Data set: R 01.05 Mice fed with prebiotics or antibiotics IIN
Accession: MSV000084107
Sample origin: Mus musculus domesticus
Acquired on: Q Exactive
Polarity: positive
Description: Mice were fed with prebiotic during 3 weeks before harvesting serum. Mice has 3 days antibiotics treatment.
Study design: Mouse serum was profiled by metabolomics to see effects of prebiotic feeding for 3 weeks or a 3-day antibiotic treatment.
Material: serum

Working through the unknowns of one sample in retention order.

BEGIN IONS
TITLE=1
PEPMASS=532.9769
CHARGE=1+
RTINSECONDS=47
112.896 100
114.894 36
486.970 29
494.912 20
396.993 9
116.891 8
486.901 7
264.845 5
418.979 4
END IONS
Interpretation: Likely inorganic or metal-containing ion.

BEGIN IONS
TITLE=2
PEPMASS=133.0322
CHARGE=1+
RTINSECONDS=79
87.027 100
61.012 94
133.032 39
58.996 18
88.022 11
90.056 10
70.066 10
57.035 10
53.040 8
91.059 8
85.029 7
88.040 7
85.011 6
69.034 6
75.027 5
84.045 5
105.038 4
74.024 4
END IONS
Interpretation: Precursor loses CH2O2 to 87.027. By mass alone: 85.029 C4H5O2+, 69.034 C4H5O+. Formula: undetermined. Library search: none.

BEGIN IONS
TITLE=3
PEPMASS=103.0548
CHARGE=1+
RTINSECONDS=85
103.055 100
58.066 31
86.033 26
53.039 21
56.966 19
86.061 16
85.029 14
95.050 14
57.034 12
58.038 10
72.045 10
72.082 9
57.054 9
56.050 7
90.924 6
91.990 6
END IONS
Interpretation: Ion formula probably C8H7+. Another ion of the same compound would help confirm this.

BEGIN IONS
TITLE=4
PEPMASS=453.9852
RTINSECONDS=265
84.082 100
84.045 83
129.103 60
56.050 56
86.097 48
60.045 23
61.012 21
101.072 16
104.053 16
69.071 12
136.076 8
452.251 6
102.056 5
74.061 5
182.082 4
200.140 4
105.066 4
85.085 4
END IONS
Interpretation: By mass alone: 129.103 C6H13N2O+, 102.056 C4H8NO2+, 101.072 C4H9N2O+, 86.097 C5H12N+, 84.082 C5H10N+, 84.045 C4H6NO+, 69.071 C5H9+, 60.045 C2H6NO+. Possible markers: 86.097 (leucine or isoleucine immonium), 84.082 (lysine or pipecolate immonium), 84.045 (glutamate or glutamine fragment). Formula: undetermined. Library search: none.

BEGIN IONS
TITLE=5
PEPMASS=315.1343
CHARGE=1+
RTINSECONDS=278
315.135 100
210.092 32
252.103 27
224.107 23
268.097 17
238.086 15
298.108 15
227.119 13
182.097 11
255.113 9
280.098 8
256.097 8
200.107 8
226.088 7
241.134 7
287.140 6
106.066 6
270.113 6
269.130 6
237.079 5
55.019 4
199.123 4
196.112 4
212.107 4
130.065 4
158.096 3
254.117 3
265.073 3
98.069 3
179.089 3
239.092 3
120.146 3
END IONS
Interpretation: Ion formula probably C17H19N2O4+.
Fragment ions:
315.135 = precursor
287.140 = C16H19N2O3+ loss of CO
280.098 = C17H14NO3+ loss of H2O + NH3
269.130 = C16H17N2O2+ loss of CH2O2
256.097 = C15H14NO3+ loss of C2H5NO
255.113 = C15H15N2O2+ loss of C2H4O2
252.103 = C16H14NO2+ loss of CH5NO2
241.134 = C15H17N2O+ loss of C2H2O3
237.079 = C15H11NO2+•
227.119 = C14H15N2O+ loss of C3H4O3
226.088 = C14H12NO2+ loss of C3H7NO2
210.092 = C14H12NO+ loss of C3H7NO3
200.107 = C13H14NO+ loss of C4H5NO3
182.097 = C13H12N+ loss of C4H7NO4
130.065 = C9H8N+ loss of C8H11NO4
106.066 = C7H8N+
55.019 = C3H3O+

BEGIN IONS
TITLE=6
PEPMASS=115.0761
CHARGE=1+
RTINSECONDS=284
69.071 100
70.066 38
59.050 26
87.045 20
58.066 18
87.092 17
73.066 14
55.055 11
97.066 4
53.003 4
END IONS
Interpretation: Precursor loses C2H4 to 87.045, C2H2O to 73.066, CH2O2 to 69.071, C2H4O2 to 55.055. By mass alone: 87.045 C4H7O2+, 73.066 C4H9O+, 70.066 C4H8N+, 69.071 C5H9+, 59.050 C3H7O+, 58.066 C3H8N+. Possible markers: 70.066 (proline immonium). Formula: undetermined. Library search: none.

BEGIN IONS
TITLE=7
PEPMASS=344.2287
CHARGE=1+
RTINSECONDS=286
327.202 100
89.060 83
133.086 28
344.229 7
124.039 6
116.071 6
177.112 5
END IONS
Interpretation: C14H30O8, seen as [M+NH4]+; assigned to heptaethylene glycol, OCCOCCOCCOCCOCCOCCOCCO. Class: Organooxygen compounds.
Fragment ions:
344.229 = precursor
133.086 = C6H13O3+
89.060 = C4H9O2+
Ranked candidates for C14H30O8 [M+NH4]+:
heptaethylene glycol, OCCOCCOCCOCCOCCOCCOCCO 0.93
something else 0.07

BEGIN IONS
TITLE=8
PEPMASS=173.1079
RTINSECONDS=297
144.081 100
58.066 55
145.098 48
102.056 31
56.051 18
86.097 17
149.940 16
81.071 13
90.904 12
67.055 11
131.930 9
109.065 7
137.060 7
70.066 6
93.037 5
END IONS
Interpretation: Ion formula probably C11H13N2+.
Fragment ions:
144.081 = C10H10N+ loss of CH3N
81.071 = C6H9+ loss of C5H4N2
70.066 = C4H8N+ loss of C7H5N
67.055 = C5H7+ loss of C6H6N2
58.066 = C3H8N+ loss of C8H5N
56.051 = C3H6N+ loss of C8H7N
